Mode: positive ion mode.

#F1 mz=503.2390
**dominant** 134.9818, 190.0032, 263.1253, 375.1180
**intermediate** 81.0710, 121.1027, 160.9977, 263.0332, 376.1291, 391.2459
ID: Ion formula probably C24H40O9P+. This ion alone may not settle the call. RT 281 s.

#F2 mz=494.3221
**dominant** 156.9638, 169.0261 [C4H10O5P+], 337.2733 [C21H37O3+ loss of C3H12NO4P], 338.2768
**intermediate** 81.0700 [C6H9+], 95.0856 [C7H11+], 112.9997 [CH6O4P+], 124.9375, 461.2038, 462.2065
ID: Probably LPE 19:1, C24H48NO7P, as [M+H]+. (p = 0.71). RT 315 s.

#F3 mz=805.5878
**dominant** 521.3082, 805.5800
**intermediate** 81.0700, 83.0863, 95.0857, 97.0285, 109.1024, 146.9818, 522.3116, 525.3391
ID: Fragments with one fitting formula: 97.0285 C5H5O2+, 95.0857 C7H11+, 83.0863 C6H11+, 81.0700 C6H9+. RT 369 s.

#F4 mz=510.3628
**dominant** 81.0700, 85.1013, 95.0855, 109.1012, 127.0389, 239.2368, 313.2728, 383.2797, 401.2895, 510.3582
ID: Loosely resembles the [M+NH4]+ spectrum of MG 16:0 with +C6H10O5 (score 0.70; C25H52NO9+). Formula candidates: C25H52NO9+ 0.42. Fragments with one fitting formula: 109.1012 C8H13+, 95.0855 C7H11+, 85.1013 C6H13+, 81.0700 C6H9+. RT 320 s.

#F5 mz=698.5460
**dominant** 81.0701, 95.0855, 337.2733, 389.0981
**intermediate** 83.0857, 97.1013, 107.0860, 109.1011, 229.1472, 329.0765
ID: Fragments with one fitting formula: 109.1011 C8H13+, 107.0860 C8H11+, 97.1013 C7H13+, 95.0855 C7H11+, 83.0857 C6H11+, 81.0701 C6H9+. RT 360 s.

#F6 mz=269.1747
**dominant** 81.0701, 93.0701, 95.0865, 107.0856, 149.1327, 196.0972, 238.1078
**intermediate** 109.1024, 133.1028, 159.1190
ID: Ion formula probably C15H25O4+. RT 277 s.

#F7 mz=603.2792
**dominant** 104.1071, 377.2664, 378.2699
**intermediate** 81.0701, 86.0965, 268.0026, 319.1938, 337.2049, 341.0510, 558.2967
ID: Fragments with one fitting formula: 104.1071 C5H14NO+, 86.0965 C5H12N+, 81.0701 C6H9+. Possible markers: 104.1071 (choline), 86.0965 (leucine or isoleucine immonium). RT 300 s.

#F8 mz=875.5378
**dominant** 169.0260, 313.2728 [C19H37O3+], 339.2894 [C21H39O3+]
**intermediate** 81.0700 [C6H9+], 95.0855 [C7H11+], 112.9998, 314.2766, 340.2928, 407.2556, 599.5035
ID: Ion formula probably C40H86NaO14P2+. This ion alone may not settle the call. (p = 0.52). RT 328 s.

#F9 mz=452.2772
**dominant** 81.0700 [C6H9+], 95.0855 [C7H11+], 112.9998 [CH6O4P+], 155.0104 [C3H8O5P+], 169.0261 [C4H10O5P+], 337.2733, 338.2768, 339.2803, 340.2828
**intermediate** 109.1012 [C8H13+]
ID: Composition C21H43NO7P+; not identified further. (p = 0.99). RT 311 s.

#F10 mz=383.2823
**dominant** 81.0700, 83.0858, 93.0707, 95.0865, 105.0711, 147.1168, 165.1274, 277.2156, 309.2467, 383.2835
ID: Fragments with one fitting formula: 147.1168 C11H15+, 93.0707 C7H9+, 83.0858 C6H11+, 81.0700 C6H9+. RT 273 s.

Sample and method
Sample origin: Zea mays with Bacillus subtilis
Acquired on: Q-Exactive
Preparation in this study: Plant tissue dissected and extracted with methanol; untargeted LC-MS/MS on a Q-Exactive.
Material: corn plant tissue
Extract: methanol
Treatment: Bacillus subtilis inoculation
Data set: Corn-Bacillus Interaction V
Repository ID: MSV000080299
